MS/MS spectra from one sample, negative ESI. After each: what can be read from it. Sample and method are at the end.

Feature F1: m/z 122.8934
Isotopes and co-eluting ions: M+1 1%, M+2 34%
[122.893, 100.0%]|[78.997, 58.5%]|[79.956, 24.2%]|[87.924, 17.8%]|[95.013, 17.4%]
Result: Likely inorganic or metal-containing ion. This scan alone may not settle the call. Eluted at 86 s. Energy setting: 30.

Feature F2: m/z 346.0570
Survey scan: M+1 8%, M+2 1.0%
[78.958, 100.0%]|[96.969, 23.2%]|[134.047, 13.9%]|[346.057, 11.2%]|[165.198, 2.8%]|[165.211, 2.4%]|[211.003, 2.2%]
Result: Likely adenosine 5'-monophosphate, Nc1ncnc2c1ncn2C1OC(COP(=O)(O)O)C(O)C1O (C10H14N5O7P, [M-H]-). Likely class: Purine nucleotides. Eluted at 85 s. Energy setting: 30.
Annotated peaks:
- 78.958 O3P- metaphosphate
- 96.969 H2O4P- dihydrogen phosphate
- 134.047 C5H4N5- deprotonated adenine
- 346.057 C10H13N5O7P- precursor
Chance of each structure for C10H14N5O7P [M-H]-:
- 86% adenosine 5'-monophosphate, Nc1ncnc2c1ncn2C1OC(COP(=O)(O)O)C(O)C1O
- 14% none of these

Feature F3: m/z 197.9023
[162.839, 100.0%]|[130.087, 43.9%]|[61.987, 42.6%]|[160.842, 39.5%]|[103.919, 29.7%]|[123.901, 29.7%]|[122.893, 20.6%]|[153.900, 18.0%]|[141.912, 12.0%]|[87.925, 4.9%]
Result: Likely inorganic or metal-containing ion. The spectrum may be mixed. Eluted at 85 s. Energy setting: 30.

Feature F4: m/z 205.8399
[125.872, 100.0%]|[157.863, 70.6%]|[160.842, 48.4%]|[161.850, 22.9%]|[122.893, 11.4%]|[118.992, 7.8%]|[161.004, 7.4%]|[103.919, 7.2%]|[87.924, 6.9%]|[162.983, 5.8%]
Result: Likely inorganic or metal-containing ion. Eluted at 84 s. Energy setting: 30.

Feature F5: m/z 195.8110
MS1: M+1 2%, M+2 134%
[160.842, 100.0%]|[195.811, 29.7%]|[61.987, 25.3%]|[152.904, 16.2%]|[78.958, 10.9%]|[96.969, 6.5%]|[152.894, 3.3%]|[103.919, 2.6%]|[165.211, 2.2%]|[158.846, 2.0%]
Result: Likely inorganic or metal-containing ion. Eluted at 85 s. Energy setting: 30.

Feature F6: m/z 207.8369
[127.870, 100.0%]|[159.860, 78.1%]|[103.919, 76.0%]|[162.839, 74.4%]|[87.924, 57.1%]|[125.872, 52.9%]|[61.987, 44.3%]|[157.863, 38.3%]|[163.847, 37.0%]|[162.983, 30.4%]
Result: Likely inorganic or metal-containing ion. The spectrum may be mixed. Eluted at 84 s. Energy setting: 30.

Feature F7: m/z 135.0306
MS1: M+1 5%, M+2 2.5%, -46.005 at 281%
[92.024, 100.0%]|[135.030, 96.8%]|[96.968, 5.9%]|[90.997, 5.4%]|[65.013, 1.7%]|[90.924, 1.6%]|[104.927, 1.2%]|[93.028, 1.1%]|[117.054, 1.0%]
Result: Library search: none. Formula: undetermined. Precursor loses HNCO to 92.024. Eluted at 84 s. Energy setting: 30.

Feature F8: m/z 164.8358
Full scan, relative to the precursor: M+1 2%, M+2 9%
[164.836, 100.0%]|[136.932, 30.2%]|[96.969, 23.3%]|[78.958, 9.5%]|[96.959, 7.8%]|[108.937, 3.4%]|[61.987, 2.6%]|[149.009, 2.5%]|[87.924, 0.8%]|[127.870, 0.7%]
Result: Likely inorganic or metal-containing ion. Eluted at 85 s. Energy setting: 30.

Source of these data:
Organism or sample type: Homo sapiens
Mass spectrometer: Thermo Q Exactive Orbitrap
Preparation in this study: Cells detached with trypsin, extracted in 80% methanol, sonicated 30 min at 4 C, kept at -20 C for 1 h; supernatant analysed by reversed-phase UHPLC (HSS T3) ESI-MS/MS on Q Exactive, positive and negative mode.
Treatment: normoxia (control)
Strain: 5637 bladder cancer cell line
Material: cultured cells
Time: 24 h
Method: negative mode, reversed phase
Project: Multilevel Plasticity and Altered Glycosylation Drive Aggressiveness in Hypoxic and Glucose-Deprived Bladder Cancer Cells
